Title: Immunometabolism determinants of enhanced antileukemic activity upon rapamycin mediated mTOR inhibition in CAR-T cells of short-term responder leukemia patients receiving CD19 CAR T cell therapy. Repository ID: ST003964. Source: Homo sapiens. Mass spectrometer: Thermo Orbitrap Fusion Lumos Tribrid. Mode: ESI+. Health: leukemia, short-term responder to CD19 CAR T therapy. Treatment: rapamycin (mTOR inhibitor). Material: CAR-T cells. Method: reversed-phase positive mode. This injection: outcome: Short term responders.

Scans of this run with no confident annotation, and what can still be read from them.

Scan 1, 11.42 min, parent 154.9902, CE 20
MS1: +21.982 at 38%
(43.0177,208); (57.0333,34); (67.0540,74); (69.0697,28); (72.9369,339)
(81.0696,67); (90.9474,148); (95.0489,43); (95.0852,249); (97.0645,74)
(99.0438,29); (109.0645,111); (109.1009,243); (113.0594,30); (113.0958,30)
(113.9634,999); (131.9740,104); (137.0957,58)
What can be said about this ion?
Low-mass fragments fit 43.0177 C2H3O+.

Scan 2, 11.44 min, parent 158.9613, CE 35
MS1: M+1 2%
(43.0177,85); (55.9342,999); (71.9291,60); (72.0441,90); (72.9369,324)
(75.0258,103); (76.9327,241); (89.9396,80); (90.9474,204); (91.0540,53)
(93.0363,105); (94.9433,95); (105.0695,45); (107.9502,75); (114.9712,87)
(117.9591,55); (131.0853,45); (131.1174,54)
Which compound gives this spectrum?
Reads as iron adduct ion (FeC3H5NO3+). Estimated probability 0.97.

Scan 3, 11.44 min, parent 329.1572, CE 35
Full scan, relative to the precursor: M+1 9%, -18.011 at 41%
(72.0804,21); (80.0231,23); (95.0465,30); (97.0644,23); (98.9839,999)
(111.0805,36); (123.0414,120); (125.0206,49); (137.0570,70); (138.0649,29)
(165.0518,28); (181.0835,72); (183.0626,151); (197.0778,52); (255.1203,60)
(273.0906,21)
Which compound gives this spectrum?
Candidate ion formulas, none certain: C14H26NaO7+, score 0.24.

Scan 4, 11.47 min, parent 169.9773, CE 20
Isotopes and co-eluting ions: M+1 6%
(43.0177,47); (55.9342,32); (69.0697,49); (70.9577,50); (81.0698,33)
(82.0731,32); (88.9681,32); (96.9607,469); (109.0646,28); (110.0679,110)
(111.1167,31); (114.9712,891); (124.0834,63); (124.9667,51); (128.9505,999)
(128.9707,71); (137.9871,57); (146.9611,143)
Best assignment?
Reads as inorganic or metal-containing ion. Estimated probability 0.80.

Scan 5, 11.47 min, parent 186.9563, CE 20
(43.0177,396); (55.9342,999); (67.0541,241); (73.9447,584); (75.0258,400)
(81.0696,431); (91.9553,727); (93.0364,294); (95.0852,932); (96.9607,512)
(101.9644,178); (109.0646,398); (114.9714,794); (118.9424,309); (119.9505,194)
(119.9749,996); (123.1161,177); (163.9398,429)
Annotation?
Reads as iron adduct ion (FeC4H5NO4+). Estimated probability 0.86.

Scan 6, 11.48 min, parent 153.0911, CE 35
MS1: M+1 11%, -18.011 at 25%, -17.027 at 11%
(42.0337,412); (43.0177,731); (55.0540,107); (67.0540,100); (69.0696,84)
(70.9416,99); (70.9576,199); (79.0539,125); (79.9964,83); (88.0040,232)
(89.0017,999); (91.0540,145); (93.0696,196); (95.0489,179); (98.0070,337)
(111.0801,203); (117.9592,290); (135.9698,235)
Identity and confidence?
The ion is C9H13O2+. Some main peaks are unassigned, so the spectrum may be mixed.

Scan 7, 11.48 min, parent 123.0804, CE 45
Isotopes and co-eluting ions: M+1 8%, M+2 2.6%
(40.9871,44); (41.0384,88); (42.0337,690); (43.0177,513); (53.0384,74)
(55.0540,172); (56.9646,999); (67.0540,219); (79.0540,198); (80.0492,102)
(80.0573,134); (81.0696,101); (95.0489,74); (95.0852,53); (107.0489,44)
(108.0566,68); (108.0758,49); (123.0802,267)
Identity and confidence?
Ion C8H11O+, likely [M+H]+ of C8H10O; structure open. Some main peaks are unassigned, so the spectrum may be mixed.

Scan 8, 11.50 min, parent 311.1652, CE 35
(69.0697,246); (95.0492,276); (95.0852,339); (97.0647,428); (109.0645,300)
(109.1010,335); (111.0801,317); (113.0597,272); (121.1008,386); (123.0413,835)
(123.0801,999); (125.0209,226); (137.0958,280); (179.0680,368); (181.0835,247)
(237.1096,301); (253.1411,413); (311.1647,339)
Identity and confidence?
Low-mass fragments fit 137.0958 C9H13O+, 123.0801 C8H11O+, 121.1008 C9H13+, 113.0597 C6H9O2+, 111.0801 C7H11O+, 109.1010 C8H13+, 109.0645 C7H9O+, 97.0647 C6H9O+, 95.0852 C7H11+, 95.0492 C6H7O+, 69.0697 C5H9+. The spectrum may be mixed.
